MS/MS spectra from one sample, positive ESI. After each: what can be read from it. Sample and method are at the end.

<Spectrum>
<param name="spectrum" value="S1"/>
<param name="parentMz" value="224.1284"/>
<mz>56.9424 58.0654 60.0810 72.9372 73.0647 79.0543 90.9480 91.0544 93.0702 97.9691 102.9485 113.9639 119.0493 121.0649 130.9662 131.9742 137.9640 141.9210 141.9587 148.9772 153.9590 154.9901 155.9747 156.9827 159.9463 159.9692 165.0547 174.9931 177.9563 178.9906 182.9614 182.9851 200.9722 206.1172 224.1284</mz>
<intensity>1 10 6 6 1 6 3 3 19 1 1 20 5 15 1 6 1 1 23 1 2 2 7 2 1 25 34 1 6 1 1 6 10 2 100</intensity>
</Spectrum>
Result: The ion is C12H18NO3+. A better scan would help confirm this. Elutes at 376 s.

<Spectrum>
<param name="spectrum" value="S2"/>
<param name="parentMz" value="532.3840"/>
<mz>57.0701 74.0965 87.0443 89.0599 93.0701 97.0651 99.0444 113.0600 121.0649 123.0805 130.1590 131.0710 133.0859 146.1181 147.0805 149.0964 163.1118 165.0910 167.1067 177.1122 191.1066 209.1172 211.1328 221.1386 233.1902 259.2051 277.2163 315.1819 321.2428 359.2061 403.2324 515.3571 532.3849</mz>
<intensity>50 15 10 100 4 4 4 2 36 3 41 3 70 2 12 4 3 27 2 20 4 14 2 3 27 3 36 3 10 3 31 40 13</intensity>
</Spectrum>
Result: Ion formula probably C28H54NO8+. Estimated probability 0.83. Elutes at 377 s.
Annotated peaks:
532.3849: C28H54NO8+ (precursor)
515.3571: C28H51O8+ loss of NH3
403.2324: C20H35O8+ loss of C8H19N
277.2163: C18H29O2+
233.1902: C16H25O+
209.1172: C12H17O3+
165.0910: C10H13O2+
147.0805: C10H11O+
121.0649: C8H9O+
97.0651: C6H9O+
87.0443: C4H7O2+
57.0701: C4H9+

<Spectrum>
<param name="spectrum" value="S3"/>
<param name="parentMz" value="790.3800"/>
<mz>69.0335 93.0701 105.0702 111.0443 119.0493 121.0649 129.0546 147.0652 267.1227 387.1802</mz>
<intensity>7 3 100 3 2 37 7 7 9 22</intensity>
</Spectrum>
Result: Likely formula C22H26O6 ([2M+NH4]+, ion C44H56NO12+). This ion alone may not settle the call. Estimated probability 0.88. Elutes at 377 s.
Annotated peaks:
387.1802: C22H27O6+
267.1227: C14H19O5+
147.0652: C6H11O4+
129.0546: C6H9O3+
121.0649: C8H9O+
105.0702: C8H9+
69.0335: C4H5O+

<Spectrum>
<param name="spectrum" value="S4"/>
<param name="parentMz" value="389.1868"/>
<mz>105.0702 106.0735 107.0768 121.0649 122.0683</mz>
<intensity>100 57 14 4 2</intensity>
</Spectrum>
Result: Low-mass fragments fit 105.0702 C8H9+. Formula candidates: C24H25N2O3+ 0.80. Top candidate: [M+H]+ of C24H24N2O3. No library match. Elutes at 378 s.

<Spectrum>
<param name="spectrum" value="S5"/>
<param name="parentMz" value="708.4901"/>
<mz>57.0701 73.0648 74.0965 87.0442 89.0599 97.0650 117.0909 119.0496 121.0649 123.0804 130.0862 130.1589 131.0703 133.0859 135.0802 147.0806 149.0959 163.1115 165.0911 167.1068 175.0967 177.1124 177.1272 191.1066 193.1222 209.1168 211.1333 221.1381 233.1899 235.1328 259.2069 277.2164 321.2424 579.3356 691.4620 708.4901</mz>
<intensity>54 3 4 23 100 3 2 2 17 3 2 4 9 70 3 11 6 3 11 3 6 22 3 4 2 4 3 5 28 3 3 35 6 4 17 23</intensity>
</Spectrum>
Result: [M+NH4]+ of C36H66O12; best candidate, uncertain: Octoxynol-11, CC(C)(C)CC(C)(C)c1ccc(OCCOCCOCCOCCOCCOCCOCCOCCOCCOCCOCCO)cc1. Likely class: Benzene and substituted derivatives. Estimated probability 0.65. Elutes at 380 s.
Annotated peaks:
708.4901: C36H70NO12+ (precursor)
691.4620: C36H67O12+ loss of NH3
321.2424: C20H33O3+
277.2164: C18H29O2+
233.1899: C16H25O+
221.1381: C10H21O5+
209.1168: C12H17O3+
191.1066: C12H15O2+
177.1124: C8H17O4+
175.0967: C8H15O4+
165.0911: C10H13O2+
149.0959: C10H13O+
147.0806: C10H11O+
133.0859: C6H13O3+
131.0703: C6H11O3+
121.0649: C8H9O+
89.0599: C4H9O2+
87.0442: C4H7O2+
57.0701: C4H9+
Structure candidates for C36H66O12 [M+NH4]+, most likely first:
Octoxynol-11, CC(C)(C)CC(C)(C)c1ccc(OCCOCCOCCOCCOCCOCCOCCOCCOCCOCCOCCO)cc1 (65%)
CCCCCCCCc1ccc(OCCOCCOCCOCCOCCOCCOCCOCCOCCOCCOCCO)cc1 (3%)
other (32%)

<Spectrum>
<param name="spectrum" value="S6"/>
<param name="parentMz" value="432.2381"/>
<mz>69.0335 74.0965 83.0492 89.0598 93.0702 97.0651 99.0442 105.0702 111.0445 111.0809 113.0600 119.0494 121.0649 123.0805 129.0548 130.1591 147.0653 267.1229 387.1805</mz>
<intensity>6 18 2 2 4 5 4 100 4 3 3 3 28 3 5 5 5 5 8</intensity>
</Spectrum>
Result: Ion formula probably C24H34NO6+. A better scan would help confirm this. Estimated probability 0.79. Elutes at 382 s.
Annotated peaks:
387.1805: C22H27O6+ loss of C2H7N
267.1229: C14H19O5+ loss of C10H15NO
147.0653: C6H11O4+
130.1591: C8H20N+
129.0548: C6H9O3+
121.0649: C8H9O+
105.0702: C8H9+
99.0442: C5H7O2+
97.0651: C6H9O+
74.0965: C4H12N+
69.0335: C4H5O+

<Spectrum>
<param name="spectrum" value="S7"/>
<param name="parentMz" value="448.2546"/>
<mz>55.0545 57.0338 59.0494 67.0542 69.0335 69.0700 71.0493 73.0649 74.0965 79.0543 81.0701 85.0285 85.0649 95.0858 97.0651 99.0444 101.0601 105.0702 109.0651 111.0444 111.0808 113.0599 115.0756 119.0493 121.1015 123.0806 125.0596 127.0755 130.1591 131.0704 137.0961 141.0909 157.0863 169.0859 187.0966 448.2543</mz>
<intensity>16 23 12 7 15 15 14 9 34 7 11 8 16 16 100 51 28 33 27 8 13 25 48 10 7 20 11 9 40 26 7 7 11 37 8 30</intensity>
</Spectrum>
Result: Formula candidates: C21H38NO9+ 0.84. Under C21H38NO9+: main product ions: 187.0966 C9H15O4+, 169.0859 C9H13O3+, 157.0863 C8H13O3+, 141.0909 C8H13O2+, 137.0961 C9H13O+, 131.0704 C6H11O3+, 127.0755 C7H11O2+, 125.0596 C7H9O2+, 123.0806 C8H11O+, 121.1015 C9H13+, 119.0493 C8H7O+, 115.0756 C6H11O2+, 113.0599 C6H9O2+, 111.0808 C7H11O+, 111.0444 C6H7O2+, 109.0651 C7H9O+, 105.0702 C8H9+, 101.0601 C5H9O2+, 99.0444 C5H7O2+, 97.0651 C6H9O+, 95.0858 C7H11+, 85.0649 C5H9O+, 85.0285 C4H5O2+, 81.0701 C6H9+, 79.0543 C6H7+, 73.0649 C4H9O+, 71.0493 C4H7O+, 69.0700 C5H9+, 69.0335 C4H5O+, 67.0542 C5H7+, 59.0494 C3H7O+, 57.0338 C3H5O+, 55.0545 C4H7+. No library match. Elutes at 384 s.

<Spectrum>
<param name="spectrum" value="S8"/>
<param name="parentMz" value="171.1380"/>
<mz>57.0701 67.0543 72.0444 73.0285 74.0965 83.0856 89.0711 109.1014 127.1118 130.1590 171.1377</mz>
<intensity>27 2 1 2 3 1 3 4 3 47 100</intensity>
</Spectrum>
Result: Ion formula probably C10H19O2+. Elutes at 385 s.

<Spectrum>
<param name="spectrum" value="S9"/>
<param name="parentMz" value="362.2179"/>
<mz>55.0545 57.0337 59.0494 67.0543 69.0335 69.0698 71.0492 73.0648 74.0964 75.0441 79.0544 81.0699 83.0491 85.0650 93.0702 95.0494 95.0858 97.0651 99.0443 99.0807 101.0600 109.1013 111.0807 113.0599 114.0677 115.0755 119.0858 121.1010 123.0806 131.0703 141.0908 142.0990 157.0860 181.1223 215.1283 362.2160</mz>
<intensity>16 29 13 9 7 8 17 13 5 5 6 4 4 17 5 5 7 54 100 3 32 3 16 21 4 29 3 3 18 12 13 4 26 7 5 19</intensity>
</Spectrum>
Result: Likely formula C17H28O7 ([M+NH4]+, ion C17H32NO7+). Estimated probability 0.84. Elutes at 388 s.
Annotated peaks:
362.2160: C17H32NO7+ (precursor)
215.1283: C11H19O4+ loss of C6H13NO3
181.1223: C11H17O2+ loss of C6H15NO5
157.0860: C8H13O3+
141.0908: C8H13O2+
131.0703: C6H11O3+
123.0806: C8H11O+
115.0755: C6H11O2+
113.0599: C6H9O2+
111.0807: C7H11O+
101.0600: C5H9O2+
99.0443: C5H7O2+
97.0651: C6H9O+
95.0858: C7H11+
95.0494: C6H7O+
93.0702: C7H9+
85.0650: C5H9O+
83.0491: C5H7O+
81.0699: C6H9+
79.0544: C6H7+
75.0441: C3H7O2+
73.0648: C4H9O+
71.0492: C4H7O+
69.0698: C5H9+
69.0335: C4H5O+
67.0543: C5H7+
59.0494: C3H7O+
57.0337: C3H5O+
55.0545: C4H7+

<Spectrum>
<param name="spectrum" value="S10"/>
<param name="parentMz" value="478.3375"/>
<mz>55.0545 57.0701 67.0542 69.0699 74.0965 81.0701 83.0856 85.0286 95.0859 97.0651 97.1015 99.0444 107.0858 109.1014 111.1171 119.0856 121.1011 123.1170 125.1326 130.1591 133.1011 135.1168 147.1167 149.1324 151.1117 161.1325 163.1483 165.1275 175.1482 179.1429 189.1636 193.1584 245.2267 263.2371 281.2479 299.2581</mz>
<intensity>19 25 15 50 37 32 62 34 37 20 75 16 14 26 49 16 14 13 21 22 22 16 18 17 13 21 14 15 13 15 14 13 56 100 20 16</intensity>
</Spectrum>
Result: Formula candidates: C24H48NO8+ 0.65; C28H48NO3S+ 0.08. Under C24H48NO8+: fragments: 299.2581 C18H35O3+, 281.2479 C18H33O2+, 245.2267 C18H29+, 193.1584 C13H21O+, 189.1636 C14H21+, 179.1429 C12H19O+, 175.1482 C13H19+, 165.1275 C11H17O+, 163.1483 C12H19+, 161.1325 C12H17+, 151.1117 C10H15O+, 149.1324 C11H17+, 147.1167 C11H15+, 135.1168 C10H15+, 133.1011 C10H13+, 125.1326 C9H17+, 123.1170 C9H15+, 121.1011 C9H13+, 119.0856 C9H11+, 111.1171 C8H15+, 109.1014 C8H13+, 107.0858 C8H11+, 99.0444 C5H7O2+, 97.1015 C7H13+, 97.0651 C6H9O+, 95.0859 C7H11+, 85.0286 C4H5O2+, 83.0856 C6H11+, 81.0701 C6H9+, 69.0699 C5H9+, 67.0542 C5H7+, 57.0701 C4H9+, 55.0545 C4H7+. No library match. Elutes at 390 s.

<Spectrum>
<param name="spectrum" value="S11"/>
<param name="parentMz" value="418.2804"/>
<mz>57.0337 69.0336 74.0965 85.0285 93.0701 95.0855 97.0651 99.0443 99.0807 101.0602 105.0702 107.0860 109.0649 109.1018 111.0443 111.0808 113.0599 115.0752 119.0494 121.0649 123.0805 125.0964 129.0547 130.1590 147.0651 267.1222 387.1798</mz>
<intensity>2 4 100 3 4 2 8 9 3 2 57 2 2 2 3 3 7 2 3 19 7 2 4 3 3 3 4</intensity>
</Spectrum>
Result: Ion formula probably C21H40NO7+. This spectrum alone may not be enough to confirm it. Estimated probability 0.50. Elutes at 390 s.
Annotated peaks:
123.0805: C8H11O+
121.0649: C8H9O+
113.0599: C6H9O2+
105.0702: C8H9+
99.0443: C5H7O2+
97.0651: C6H9O+
93.0701: C7H9+
69.0336: C4H5O+

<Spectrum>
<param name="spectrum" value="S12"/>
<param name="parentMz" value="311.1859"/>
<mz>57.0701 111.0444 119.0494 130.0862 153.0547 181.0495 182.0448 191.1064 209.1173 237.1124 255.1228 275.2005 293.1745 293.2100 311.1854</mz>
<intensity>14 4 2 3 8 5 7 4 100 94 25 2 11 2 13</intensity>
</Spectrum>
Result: Likely formula C17H26O5 ([M+H]+, ion C17H27O5+). Estimated probability 0.88. Elutes at 391 s.
Annotated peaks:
311.1854: C17H27O5+ (precursor)
293.1745: C17H25O4+ loss of H2O
255.1228: C13H19O5+ loss of C4H8
237.1124: C13H17O4+ loss of C4H10O
209.1173: C12H17O3+ loss of C5H10O2
191.1064: C12H15O2+ loss of C5H12O3
181.0495: C9H9O4+ loss of C8H18O
153.0547: C8H9O3+ loss of C9H18O2
111.0444: C6H7O2+
57.0701: C4H9+

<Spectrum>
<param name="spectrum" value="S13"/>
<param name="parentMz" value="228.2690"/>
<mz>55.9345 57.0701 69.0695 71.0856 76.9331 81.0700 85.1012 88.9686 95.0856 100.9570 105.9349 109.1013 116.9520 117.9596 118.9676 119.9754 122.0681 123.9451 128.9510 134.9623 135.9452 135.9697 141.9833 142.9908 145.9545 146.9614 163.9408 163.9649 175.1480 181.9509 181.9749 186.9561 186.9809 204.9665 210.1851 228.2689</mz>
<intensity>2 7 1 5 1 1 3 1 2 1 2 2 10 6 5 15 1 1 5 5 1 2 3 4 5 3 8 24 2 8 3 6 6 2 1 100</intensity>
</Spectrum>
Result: Ion formula probably C15H34N+. A better scan would help confirm this. Elutes at 399 s.

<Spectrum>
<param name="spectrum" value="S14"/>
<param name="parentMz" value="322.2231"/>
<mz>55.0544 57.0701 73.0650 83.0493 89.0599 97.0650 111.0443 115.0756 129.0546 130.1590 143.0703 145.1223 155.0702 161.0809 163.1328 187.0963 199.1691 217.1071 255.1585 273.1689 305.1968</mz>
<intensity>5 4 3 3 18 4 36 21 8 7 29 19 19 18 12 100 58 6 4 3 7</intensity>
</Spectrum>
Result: The ion is C15H32NO6+. Estimated probability 1.00. Elutes at 404 s.
Annotated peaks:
305.1968: C15H29O6+ loss of NH3
199.1691: C12H23O2+ loss of C3H9NO4
163.1328: C8H19O3+ loss of C7H13NO3
161.0809: C7H13O4+ loss of C8H19NO2
155.0702: C8H11O3+ loss of C7H21NO3
145.1223: C8H17O2+ loss of C7H15NO4
143.0703: C7H11O3+ loss of C8H21NO3
129.0546: C6H9O3+ loss of C9H23NO3
115.0756: C6H11O2+
111.0443: C6H7O2+
97.0650: C6H9O+
89.0599: C4H9O2+
57.0701: C4H9+
55.0544: C4H7+

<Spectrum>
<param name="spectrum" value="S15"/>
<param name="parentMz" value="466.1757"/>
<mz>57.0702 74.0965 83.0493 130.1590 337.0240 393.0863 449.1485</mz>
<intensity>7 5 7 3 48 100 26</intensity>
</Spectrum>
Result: Losses from the precursor: NH3 to 449.1485. Low-mass fragments fit 83.0493 C5H7O+, 57.0702 C4H9+. Formula candidates: C19H34NO8P2+ 0.28. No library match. Elutes at 405 s.

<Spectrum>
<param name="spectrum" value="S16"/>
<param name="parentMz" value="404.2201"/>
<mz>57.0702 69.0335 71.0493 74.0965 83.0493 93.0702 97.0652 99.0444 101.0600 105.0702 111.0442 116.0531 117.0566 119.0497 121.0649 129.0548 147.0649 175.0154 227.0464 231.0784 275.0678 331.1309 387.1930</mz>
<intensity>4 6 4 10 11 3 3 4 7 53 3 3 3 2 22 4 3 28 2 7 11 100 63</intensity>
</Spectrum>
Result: Losses from the precursor: NH3 to 387.1930. Low-mass fragments fit 121.0649 C8H9O+, 105.0702 C8H9+, 101.0600 C5H9O2+, 83.0493 C5H7O+, 74.0965 C4H12N+, 69.0335 C4H5O+. Formula candidates: C19H35NO6P+ 0.27. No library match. Elutes at 407 s.

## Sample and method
Species named by the depositors: Cyanobacteria
MS platform: Q Exactive
Study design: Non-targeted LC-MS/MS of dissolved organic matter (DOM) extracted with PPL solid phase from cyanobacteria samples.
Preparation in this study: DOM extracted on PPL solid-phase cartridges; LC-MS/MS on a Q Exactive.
Run details: material: dissolved organic matter PPL extract; extract: PPL solid phase extraction
Dataset: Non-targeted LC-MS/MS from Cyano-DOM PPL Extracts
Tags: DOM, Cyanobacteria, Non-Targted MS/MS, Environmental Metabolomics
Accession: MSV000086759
